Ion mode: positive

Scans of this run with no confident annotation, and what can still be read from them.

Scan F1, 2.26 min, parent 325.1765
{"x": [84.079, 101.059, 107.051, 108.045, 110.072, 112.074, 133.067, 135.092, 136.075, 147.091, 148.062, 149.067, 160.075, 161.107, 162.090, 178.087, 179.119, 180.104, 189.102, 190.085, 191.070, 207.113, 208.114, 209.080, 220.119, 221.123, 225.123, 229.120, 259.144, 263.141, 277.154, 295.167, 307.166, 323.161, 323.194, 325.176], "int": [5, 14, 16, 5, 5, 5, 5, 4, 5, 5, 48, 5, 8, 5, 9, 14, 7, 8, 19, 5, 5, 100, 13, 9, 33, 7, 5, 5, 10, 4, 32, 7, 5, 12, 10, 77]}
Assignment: Tentative composition C16H25N2O5+. This scan alone may not settle the call. Estimated probability 0.66.
Annotated peaks: 101.059: C5H9O2+; 108.045: C6H6NO+; 135.092: C8H11N2+ loss of C8H14O5; 136.075: C8H10NO+ loss of C8H15NO4; 147.091: C9H11N2+ loss of C7H14O5; 148.062: C5H10NO4+ loss of C11H15NO; 160.075: C10H10NO+ loss of C6H15NO4; 161.107: C10H13N2+ loss of C6H12O5; 178.087: C10H12NO2+ loss of C6H13NO3; 179.119: C10H15N2O+ loss of C6H10O4; 189.102: C11H13N2O+ loss of C5H12O4; 190.085: C11H12NO2+ loss of C5H13NO3; 191.070: C11H11O3+ loss of C5H14N2O2; 207.113: C11H15N2O2+ loss of C5H10O3; 209.080: C11H13O4+ loss of C5H12N2O; 220.119: C9H18NO5+ loss of C7H7N; 225.123: C11H17N2O3+ loss of C5H8O2; 229.120: C10H17N2O4+ loss of C6H8O; 259.144: C15H19N2O2+ loss of CH6O3; 263.141: C14H19N2O3+ loss of C2H6O2; 277.154: C15H21N2O3+ loss of CH4O2; 295.167: C15H23N2O4+ loss of CH2O; 307.166: C16H23N2O4+ loss of H2O; 325.176: precursor

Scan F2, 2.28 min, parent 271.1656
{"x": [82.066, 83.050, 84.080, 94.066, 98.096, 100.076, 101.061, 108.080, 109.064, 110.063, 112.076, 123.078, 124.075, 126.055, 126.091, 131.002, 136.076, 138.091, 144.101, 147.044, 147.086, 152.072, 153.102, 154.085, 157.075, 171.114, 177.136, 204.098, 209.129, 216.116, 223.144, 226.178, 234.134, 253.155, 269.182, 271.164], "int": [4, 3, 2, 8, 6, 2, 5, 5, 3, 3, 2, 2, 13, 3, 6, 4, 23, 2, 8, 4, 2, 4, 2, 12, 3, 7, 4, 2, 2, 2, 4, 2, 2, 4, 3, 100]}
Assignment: Ion C13H23N2O4+, likely [M+H]+ of C13H22N2O4; structure open. Estimated probability 0.74.
Possible structures for C13H22N2O4 [M+H]+ (probability): O=C(O)CCCCN=CCC=NCCCCC(=O)O (in silico): 10%; none of these: 90%
Annotated peaks: 82.066: C5H8N+ loss of C8H15NO4; 83.050: C5H7O+ loss of C8H16N2O3; 84.080: C5H10N+ loss of C8H13NO4; 94.066: C6H8N+ loss of C7H15NO4; 98.096: C6H12N+ loss of C7H11NO4; 100.076: C5H10NO+ loss of C8H13NO3; 101.061: C5H9O2+ loss of C8H14N2O2; 108.080: C7H10N+ loss of C6H13NO4; 109.064: C7H9O+ loss of C6H14N2O3; 112.076: C6H10NO+ loss of C7H13NO3; 124.075: C7H10NO+ loss of C6H13NO3; 126.055: C6H8NO2+ loss of C7H15NO2; 126.091: C7H12NO+ loss of C6H11NO3; 136.076: C8H10NO+ loss of C5H13NO3; 138.091: C8H12NO+ loss of C5H11NO3; 144.101: C7H14NO2+ loss of C6H9NO2; 147.044: C9H7O2+ loss of C4H16N2O2; 153.102: C8H13N2O+ loss of C5H10O3; 154.085: C8H12NO2+ loss of C5H11NO2; 157.075: C10H9N2+ loss of C3H14O4; 171.114: C8H15N2O2+ loss of C5H8O2; 209.129: C11H17N2O2+ loss of C2H6O2; 223.144: C12H19N2O2+ loss of CH4O2; 253.155: C13H21N2O3+ loss of H2O; 271.164: precursor

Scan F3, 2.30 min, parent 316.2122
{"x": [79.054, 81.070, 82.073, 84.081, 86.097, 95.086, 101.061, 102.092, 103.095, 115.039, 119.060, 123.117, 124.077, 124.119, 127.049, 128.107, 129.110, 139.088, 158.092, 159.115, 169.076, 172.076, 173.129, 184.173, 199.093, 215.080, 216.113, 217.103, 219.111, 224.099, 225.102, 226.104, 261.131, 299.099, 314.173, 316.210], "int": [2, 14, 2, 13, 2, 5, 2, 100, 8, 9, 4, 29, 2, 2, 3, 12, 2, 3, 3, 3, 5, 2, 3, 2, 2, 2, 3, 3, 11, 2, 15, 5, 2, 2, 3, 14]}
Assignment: Ion C16H30NO5+, likely [M+H]+ of C16H29NO5; structure open. Estimated probability 0.86.
Possible structures for C16H29NO5 [M+H]+ (probability): COC(=O)CCC(=O)OCCN1C(C)(C)CC(O)CC1(C)C: 11%; CC1(C)CC(OC(=O)CCCC(=O)O)CC(C)(C)N1CCO (in silico): 3%; COC(=O)CCC(=O)OC1CC(C)(C)N(CCO)C(C)(C)C1 (in silico): 3%; none of these: 83%
Annotated peaks: 81.070: C6H9+; 84.081: C5H10N+; 95.086: C7H11+; 102.092: C5H12NO+; 115.039: C5H7O3+; 123.117: C9H15+ loss of C7H15NO5; 128.107: C7H14NO+ loss of C9H16O4; 316.210: precursor

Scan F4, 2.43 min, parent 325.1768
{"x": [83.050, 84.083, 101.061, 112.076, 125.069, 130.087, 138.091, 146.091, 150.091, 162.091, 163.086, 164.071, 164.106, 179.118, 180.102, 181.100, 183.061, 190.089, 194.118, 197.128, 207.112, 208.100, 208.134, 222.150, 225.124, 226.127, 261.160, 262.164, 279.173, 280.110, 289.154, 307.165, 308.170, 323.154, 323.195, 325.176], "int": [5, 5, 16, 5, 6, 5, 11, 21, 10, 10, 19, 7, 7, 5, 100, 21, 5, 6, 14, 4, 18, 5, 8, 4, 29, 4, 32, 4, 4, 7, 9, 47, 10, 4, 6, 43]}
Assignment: Ion C16H25N2O5+, likely [M+H]+ of C16H24N2O5; structure open. Estimated probability 0.71.
Annotated peaks: 83.050: C5H7O+; 101.061: C5H9O2+; 112.076: C6H10NO+; 130.087: C6H12NO2+ loss of C10H13NO3; 138.091: C8H12NO+ loss of C8H13NO4; 150.091: C9H12NO+ loss of C7H13NO4; 162.091: C10H12NO+ loss of C6H13NO4; 163.086: C9H11N2O+ loss of C7H14O4; 164.071: C9H10NO2+ loss of C7H15NO3; 164.106: C10H14NO+ loss of C6H11NO4; 179.118: C10H15N2O+ loss of C6H10O4; 180.102: C10H14NO2+ loss of C6H11NO3; 181.100: C14H13+ loss of C2H12N2O5; 194.118: C11H16NO2+ loss of C5H9NO3; 197.128: C10H17N2O2+ loss of C6H8O3; 207.112: C11H15N2O2+ loss of C5H10O3; 208.134: C12H18NO2+ loss of C4H7NO3; 222.150: C13H20NO2+ loss of C3H5NO3; 225.124: C11H17N2O3+ loss of C5H8O2; 261.160: C15H21N2O2+ loss of CH2O2 + H2O; 279.173: C15H23N2O3+ loss of CH2O2; 289.154: C16H21N2O3+ loss of 2 H2O; 307.165: C16H23N2O4+ loss of H2O; 325.176: precursor

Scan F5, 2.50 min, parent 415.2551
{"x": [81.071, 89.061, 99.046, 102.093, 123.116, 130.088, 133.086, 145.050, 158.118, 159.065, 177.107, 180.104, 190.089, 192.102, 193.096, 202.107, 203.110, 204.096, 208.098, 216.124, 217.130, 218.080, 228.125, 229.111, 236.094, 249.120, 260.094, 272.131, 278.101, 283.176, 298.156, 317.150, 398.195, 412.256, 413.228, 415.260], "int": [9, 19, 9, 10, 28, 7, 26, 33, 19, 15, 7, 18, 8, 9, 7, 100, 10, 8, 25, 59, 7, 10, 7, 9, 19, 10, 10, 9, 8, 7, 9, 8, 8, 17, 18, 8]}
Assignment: The ion is C18H39O10+. This scan alone may not settle the call. Some main peaks are unassigned, so the spectrum may be mixed.

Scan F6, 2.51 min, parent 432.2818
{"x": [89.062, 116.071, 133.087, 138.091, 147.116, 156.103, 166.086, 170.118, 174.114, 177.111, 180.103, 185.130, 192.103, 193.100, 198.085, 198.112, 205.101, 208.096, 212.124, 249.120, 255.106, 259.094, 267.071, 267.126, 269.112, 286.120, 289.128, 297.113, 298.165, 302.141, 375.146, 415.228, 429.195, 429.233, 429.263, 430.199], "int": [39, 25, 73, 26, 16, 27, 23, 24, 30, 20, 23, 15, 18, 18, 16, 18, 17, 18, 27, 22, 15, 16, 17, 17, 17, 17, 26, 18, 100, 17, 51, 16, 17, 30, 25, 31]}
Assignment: The ion is C18H42NO10+. This scan alone may not settle the call.

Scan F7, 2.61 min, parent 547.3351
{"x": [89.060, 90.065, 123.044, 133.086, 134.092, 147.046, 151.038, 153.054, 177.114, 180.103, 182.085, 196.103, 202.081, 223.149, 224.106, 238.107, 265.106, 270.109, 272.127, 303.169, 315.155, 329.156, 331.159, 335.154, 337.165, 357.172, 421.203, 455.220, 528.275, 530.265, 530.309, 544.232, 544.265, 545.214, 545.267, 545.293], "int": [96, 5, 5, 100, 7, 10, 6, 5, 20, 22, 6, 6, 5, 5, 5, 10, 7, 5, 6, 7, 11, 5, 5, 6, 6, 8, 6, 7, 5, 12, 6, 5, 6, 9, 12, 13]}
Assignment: Likely dodecaethylene glycol, OCCOCCOCCOCCOCCOCCOCCOCCOCCOCCOCCOCCO (C24H50O13, [M+H]+). This scan alone may not settle the call. Estimated probability 0.78.
Possible structures for C24H50O13 [M+H]+ (probability): dodecaethylene glycol, OCCOCCOCCOCCOCCOCCOCCOCCOCCOCCOCCOCCO: 78%; none of these: 22%
Annotated peaks: 89.060: C4H9O2+ (piece *CCOCCO); 123.044: C7H7O2+; 133.086: C6H13O3+ (piece *CCOCCOCCO); 151.038: C8H7O3+; 153.054: C8H9O3+; 177.114: C8H17O4+ (piece *CCOCCOCCOCCO); 223.149: C17H19+; 265.106: C14H17O5+; 331.159: C12H27O10+

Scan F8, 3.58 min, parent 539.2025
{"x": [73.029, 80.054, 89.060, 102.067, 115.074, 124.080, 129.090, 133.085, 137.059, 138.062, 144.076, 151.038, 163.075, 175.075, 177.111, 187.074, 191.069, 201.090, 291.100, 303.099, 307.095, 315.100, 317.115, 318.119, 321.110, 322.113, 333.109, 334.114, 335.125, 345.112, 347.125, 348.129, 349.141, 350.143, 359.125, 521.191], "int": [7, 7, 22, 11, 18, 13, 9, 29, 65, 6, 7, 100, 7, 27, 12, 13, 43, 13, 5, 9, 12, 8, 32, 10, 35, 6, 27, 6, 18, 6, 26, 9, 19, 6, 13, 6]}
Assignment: Small ions: 144.076 C5H10N3O2+, 89.060 C4H9O2+, 73.029 C3H5O2+. Tentative formulas, best first: C33H31O7+ 0.36; C28H31N2O9+ 0.32. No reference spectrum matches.

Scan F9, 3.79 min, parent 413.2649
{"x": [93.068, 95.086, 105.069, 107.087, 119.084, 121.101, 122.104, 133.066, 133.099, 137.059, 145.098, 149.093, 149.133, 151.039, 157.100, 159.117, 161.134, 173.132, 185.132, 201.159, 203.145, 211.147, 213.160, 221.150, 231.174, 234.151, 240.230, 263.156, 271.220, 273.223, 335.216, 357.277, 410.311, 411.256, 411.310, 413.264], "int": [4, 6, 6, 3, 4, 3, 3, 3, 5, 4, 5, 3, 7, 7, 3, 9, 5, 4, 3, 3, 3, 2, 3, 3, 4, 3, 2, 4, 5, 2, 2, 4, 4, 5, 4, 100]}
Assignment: Tentative composition C24H38NaO4+. Estimated probability 0.84.
Possible structures for C24H38O4 [M+Na]+ (probability): 3a,7k-chenodeoxy-cholic-acid, CC(CCC(=O)O)C1CCC2C3C(=O)CC4CC(O)CCC4(C)C3CCC12C: 10%; Apocholic acid, CC(CCC(=O)O)C1CCC2=C3CCC4CC(O)CCC4(C)C3CC(O)C21C: 4%; none of these: 86%
Annotated peaks: 95.086: C7H11+; 105.069: C8H9+; 121.101: C9H13+; 133.066: C9H9O+; 137.059: C8H9O2+; 149.093: C8H14NaO+; 149.133: C11H17+; 151.039: C8H7O3+; 159.117: C12H15+; 173.132: C13H17+; 185.132: C14H17+; 203.145: C14H19O+; 221.150: C12H22NaO2+ loss of C12H16O2; 273.223: C19H29O+ loss of C5H9NaO3; 335.216: C18H32NaO4+ loss of C6H6

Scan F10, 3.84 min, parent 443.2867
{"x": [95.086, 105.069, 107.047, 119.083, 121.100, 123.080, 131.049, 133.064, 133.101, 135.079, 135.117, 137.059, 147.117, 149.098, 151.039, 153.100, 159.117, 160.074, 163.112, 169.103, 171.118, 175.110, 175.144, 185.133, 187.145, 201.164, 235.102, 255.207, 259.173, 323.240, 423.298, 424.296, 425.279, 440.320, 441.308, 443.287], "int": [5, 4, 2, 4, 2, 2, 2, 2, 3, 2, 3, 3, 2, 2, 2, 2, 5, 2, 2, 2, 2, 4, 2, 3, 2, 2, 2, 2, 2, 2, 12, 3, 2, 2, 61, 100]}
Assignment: Tentative composition C24H40N2NaO4+. This scan alone may not settle the call.

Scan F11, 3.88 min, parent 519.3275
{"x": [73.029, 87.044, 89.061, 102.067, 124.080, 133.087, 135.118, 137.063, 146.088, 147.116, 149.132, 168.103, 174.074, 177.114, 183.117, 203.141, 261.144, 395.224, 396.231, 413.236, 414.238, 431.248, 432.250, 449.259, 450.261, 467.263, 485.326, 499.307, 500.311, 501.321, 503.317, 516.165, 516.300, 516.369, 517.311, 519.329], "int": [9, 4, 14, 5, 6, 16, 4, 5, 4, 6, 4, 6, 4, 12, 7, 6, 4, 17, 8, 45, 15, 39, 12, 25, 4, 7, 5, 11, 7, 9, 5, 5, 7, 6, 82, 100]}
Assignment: Small ions: 149.132 C11H17+, 73.029 C3H5O2+. Formula: undetermined. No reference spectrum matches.

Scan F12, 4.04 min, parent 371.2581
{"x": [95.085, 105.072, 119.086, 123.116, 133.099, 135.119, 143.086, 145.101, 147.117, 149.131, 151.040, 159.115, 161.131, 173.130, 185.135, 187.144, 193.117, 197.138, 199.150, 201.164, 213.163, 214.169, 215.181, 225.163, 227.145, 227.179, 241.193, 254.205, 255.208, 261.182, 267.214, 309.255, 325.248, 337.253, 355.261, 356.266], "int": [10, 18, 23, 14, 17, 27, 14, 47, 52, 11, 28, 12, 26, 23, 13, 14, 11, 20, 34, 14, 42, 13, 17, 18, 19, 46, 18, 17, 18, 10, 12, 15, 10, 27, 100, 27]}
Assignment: The ion is C24H35O3+.

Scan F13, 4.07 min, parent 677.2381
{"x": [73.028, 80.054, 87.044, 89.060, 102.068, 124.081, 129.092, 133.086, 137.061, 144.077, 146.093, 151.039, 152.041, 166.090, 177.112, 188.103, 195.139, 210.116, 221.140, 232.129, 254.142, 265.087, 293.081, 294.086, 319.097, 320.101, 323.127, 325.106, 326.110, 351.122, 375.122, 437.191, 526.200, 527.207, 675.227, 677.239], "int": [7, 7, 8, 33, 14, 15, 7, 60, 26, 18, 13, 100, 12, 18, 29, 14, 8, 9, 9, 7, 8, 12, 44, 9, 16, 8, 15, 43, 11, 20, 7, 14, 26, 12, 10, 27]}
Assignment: Small ions: 129.092 C7H13O2+, 89.060 C4H9O2+, 87.044 C4H7O2+, 73.028 C3H5O2+. Formula: undetermined. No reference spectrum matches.

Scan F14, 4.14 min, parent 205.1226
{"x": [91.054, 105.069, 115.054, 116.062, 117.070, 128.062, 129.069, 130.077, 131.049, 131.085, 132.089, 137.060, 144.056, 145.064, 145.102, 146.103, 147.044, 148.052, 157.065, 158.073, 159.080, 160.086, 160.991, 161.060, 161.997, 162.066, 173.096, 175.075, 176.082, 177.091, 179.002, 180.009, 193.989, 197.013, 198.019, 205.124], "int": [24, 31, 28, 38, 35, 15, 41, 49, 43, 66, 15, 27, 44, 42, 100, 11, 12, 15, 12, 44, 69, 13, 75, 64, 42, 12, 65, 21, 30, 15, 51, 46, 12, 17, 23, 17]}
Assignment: Tentative composition C13H17O2+. Estimated probability 0.89.
Annotated peaks: 91.054: C7H7+ loss of C6H10O2; 105.069: C8H9+ loss of C5H8O2; 115.054: C9H7+ loss of C4H10O2; 117.070: C9H9+ loss of C4H8O2; 129.069: C10H9+ loss of C3H8O2; 131.049: C9H7O+ loss of C4H10O; 131.085: C10H11+ loss of C3H6O2; 137.060: C8H9O2+ loss of C5H8; 145.064: C10H9O+ loss of C3H8O; 145.102: C11H13+ loss of C2H4O2; 147.044: C9H7O2+ loss of C4H10; 157.065: C11H9O+ loss of C2H8O; 159.080: C11H11O+ loss of C2H6O; 161.060: C10H9O2+ loss of C3H8; 173.096: C12H13O+ loss of CH4O; 175.075: C11H11O2+ loss of C2H6; 177.091: C11H13O2+ loss of C2H4; 205.124: precursor

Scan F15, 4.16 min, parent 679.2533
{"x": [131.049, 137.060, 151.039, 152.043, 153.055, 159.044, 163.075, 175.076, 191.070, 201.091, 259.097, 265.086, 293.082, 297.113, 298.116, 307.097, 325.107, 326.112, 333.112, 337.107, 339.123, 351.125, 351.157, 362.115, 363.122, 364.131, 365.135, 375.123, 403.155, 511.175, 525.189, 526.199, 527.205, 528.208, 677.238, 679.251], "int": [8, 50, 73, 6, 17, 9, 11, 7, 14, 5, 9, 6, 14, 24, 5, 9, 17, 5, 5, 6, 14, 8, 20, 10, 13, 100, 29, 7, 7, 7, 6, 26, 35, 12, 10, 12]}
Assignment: Tentative formulas, best first: C40H39O10+ 0.47. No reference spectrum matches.

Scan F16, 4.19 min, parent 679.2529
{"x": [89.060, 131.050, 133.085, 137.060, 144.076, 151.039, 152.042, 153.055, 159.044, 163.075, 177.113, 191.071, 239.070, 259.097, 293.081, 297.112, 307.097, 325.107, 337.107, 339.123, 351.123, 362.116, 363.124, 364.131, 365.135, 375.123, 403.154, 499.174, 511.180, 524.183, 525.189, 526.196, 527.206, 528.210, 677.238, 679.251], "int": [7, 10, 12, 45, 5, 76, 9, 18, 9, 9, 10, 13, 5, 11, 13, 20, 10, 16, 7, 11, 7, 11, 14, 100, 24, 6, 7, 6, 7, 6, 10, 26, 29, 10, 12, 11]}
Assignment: Small ions: 89.060 C4H9O2+. Tentative formulas, best first: C40H39O10+ 0.13. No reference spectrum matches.
